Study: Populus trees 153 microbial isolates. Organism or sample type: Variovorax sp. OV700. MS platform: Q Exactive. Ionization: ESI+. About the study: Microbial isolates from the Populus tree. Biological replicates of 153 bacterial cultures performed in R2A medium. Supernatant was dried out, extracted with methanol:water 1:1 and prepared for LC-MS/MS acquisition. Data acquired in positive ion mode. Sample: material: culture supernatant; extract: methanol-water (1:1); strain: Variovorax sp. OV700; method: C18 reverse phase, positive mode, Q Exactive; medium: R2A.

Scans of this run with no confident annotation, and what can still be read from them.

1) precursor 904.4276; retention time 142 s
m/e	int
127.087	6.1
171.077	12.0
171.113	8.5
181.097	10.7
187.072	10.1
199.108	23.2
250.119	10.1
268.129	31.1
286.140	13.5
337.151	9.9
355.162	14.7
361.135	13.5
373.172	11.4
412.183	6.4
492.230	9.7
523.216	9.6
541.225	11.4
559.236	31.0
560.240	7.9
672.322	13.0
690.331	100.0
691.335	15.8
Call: By mass alone: 171.113 C8H15N2O2+, 171.077 C7H11N2O3+, 127.087 C6H11N2O+.

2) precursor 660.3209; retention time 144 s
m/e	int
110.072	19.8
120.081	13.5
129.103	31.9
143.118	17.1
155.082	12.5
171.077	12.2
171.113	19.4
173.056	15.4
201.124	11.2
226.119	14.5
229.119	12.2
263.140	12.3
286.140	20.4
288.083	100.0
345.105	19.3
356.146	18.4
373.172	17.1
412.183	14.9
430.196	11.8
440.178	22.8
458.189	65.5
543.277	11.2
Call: By mass alone: 173.056 C6H9N2O4+, 171.113 C8H15N2O2+, 171.077 C7H11N2O3+, 155.082 C7H11N2O2+, 143.118 C7H15N2O+, 110.072 C5H8N3+. Commonly read as 110.072 (histidine immonium), though other structures fit.

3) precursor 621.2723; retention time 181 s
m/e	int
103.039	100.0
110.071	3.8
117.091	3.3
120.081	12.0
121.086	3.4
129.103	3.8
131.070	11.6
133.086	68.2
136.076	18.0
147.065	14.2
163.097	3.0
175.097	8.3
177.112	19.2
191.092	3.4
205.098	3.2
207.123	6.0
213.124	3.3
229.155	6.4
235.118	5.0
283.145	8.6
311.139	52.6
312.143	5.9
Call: Best ion formula, uncertain: C36H37N4O6+. This scan alone may not settle the call.
Fragment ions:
  103.039: C4H7O3+
  131.070: C6H11O3+
  136.076: C8H10NO+
  147.065: C6H11O4+
  175.097: C8H15O4+
  207.123: C9H19O5+
  229.155: C11H21N2O3+
  235.118: C10H19O6+
  283.145: C17H19N2O2+
  311.139: C18H19N2O3+

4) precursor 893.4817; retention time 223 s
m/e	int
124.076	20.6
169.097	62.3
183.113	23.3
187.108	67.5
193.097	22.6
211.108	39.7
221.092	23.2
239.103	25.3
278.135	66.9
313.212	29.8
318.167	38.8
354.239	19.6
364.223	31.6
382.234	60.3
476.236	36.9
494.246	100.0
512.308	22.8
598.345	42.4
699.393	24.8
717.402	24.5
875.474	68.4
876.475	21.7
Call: Precursor loses H2O to 875.474. By mass alone: 169.097 C8H13N2O2+, 124.076 C7H10NO+.

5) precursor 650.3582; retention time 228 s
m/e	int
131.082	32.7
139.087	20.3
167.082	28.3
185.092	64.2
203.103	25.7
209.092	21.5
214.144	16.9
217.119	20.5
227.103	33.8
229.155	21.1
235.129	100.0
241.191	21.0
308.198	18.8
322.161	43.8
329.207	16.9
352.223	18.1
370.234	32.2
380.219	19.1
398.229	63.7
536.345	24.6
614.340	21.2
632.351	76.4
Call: By mass alone: 167.082 C8H11N2O2+, 139.087 C7H11N2O+, 131.082 C5H11N2O2+.

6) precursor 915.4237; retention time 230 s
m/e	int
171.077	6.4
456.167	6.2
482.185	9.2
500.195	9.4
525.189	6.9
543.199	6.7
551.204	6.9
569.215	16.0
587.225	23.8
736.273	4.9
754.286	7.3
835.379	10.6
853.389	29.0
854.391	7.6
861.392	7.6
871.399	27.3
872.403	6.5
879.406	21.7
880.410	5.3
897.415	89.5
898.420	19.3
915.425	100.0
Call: Precursor loses H2O to 897.415. By mass alone: 171.077 C7H11N2O3+.

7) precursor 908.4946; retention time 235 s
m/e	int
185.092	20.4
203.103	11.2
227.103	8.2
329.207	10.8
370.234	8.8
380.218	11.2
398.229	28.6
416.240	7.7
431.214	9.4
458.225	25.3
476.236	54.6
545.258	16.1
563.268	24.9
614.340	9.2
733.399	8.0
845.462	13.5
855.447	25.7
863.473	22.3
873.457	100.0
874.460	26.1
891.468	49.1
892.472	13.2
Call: Precursor loses NH3 to 891.468, H2O + NH3 to 873.457, CH3NO to 863.473.

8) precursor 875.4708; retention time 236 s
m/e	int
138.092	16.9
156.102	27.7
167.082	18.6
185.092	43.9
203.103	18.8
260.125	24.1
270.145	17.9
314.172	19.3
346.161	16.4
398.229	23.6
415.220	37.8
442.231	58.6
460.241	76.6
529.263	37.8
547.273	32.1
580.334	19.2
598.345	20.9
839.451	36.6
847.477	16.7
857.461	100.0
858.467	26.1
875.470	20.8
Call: Precursor loses H2O to 857.461, CO to 847.477, 2 H2O to 839.451. By mass alone: 167.082 C8H11N2O2+, 156.102 C8H14NO2+, 138.092 C8H12NO+.

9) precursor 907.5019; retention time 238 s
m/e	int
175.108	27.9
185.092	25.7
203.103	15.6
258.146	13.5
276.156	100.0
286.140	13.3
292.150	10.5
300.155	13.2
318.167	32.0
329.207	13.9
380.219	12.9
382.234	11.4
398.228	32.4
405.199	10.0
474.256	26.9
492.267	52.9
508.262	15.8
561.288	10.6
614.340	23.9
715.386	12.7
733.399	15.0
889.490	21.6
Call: Precursor loses H2O to 889.490.

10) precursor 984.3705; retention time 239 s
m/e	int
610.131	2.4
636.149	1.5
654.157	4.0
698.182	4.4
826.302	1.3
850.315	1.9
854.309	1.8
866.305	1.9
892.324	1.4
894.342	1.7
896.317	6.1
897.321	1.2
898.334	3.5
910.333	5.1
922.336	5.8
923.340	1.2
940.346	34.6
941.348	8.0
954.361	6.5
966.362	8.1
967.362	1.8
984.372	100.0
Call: Precursor loses H2O to 966.362, CH2O to 954.361.

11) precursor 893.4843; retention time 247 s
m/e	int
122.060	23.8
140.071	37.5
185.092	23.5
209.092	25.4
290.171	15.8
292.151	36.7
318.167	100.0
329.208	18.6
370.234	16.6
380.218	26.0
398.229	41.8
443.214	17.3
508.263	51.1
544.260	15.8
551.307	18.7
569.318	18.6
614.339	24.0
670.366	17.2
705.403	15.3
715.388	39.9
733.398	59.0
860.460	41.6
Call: By mass alone: 140.071 C7H10NO2+, 122.060 C7H8NO+.

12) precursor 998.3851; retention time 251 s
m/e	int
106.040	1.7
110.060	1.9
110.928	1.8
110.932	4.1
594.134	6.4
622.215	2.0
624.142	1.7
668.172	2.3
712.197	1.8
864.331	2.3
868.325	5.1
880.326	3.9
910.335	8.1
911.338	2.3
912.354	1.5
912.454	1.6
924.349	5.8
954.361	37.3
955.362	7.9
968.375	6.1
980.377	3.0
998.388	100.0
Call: Precursor loses CH2O to 968.375. By mass alone: 110.060 C6H8NO+.

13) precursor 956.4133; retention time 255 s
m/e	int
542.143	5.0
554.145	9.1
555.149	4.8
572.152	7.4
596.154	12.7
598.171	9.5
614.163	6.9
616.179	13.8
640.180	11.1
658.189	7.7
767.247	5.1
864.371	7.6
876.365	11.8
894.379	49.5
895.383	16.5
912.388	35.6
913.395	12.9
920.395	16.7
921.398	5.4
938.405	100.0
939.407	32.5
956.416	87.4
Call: Precursor loses H2O to 938.405, 2 H2O to 920.395.

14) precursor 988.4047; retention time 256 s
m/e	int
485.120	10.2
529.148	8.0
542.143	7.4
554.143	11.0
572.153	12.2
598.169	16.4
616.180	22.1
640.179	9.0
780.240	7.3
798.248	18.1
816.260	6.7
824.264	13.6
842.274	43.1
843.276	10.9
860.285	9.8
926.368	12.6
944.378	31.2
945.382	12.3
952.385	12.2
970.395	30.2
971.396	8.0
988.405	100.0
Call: Precursor loses H2O to 970.395, 2 H2O to 952.385.

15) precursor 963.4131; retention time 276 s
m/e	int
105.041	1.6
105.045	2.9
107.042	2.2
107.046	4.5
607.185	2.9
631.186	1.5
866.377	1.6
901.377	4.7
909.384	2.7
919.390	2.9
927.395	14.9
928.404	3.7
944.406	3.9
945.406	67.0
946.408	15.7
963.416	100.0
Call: Precursor loses H2O to 945.406, 2 H2O to 927.395.

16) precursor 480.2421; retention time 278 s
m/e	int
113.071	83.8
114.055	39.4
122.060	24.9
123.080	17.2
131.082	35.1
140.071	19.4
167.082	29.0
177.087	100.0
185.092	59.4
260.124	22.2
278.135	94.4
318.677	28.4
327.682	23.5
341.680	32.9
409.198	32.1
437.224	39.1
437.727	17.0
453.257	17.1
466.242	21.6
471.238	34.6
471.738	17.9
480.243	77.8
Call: By mass alone: 167.082 C8H11N2O2+, 140.071 C7H10NO2+, 131.082 C5H11N2O2+, 123.080 C8H11O+, 122.060 C7H8NO+, 114.055 C5H8NO2+, 113.071 C5H9N2O+.

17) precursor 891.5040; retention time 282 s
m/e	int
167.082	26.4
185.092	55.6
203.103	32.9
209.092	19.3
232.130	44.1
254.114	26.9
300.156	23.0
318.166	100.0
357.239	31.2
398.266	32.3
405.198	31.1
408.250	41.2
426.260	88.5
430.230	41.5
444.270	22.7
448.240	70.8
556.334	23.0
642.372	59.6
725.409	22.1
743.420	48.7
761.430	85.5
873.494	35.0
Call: Precursor loses H2O to 873.494. By mass alone: 167.082 C8H11N2O2+.

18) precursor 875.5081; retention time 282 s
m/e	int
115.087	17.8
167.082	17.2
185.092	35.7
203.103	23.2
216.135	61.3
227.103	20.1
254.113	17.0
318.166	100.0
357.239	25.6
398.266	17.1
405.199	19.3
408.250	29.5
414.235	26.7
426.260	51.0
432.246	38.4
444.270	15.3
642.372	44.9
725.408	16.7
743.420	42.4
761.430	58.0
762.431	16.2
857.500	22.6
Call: Precursor loses H2O to 857.500. By mass alone: 167.082 C8H11N2O2+, 115.087 C5H11N2O+.

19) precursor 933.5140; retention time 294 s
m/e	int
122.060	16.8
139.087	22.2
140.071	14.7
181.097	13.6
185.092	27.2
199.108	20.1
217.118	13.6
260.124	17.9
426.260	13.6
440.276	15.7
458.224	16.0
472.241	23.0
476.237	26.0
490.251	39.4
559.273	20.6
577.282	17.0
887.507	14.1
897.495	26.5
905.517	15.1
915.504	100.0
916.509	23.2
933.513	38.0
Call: Precursor loses H2O to 915.504, 2 H2O to 897.495, CH2O2 to 887.507. By mass alone: 140.071 C7H10NO2+, 139.087 C7H11N2O+, 122.060 C7H8NO+.

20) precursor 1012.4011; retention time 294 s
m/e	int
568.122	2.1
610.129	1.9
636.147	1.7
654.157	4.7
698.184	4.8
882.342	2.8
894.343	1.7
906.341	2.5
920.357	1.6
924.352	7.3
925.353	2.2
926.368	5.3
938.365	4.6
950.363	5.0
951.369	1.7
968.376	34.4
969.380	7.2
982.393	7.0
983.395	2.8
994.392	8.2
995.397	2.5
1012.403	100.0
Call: Precursor loses H2O to 994.392, CH2O to 982.393.

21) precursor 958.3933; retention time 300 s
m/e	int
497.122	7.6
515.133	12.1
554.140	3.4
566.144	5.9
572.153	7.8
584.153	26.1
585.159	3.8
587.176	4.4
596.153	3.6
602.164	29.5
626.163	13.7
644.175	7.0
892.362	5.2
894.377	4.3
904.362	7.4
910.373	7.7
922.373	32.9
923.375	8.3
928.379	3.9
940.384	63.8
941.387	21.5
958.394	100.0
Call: Precursor loses H2O to 940.384, 2 H2O to 922.373, 3 H2O to 904.362.

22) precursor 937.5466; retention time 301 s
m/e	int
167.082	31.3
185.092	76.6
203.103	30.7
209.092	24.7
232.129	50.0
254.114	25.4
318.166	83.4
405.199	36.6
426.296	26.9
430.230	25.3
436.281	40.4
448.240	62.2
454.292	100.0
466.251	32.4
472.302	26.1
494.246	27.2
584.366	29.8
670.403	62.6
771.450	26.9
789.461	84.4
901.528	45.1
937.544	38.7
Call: Precursor loses 2 H2O to 901.528. By mass alone: 167.082 C8H11N2O2+.
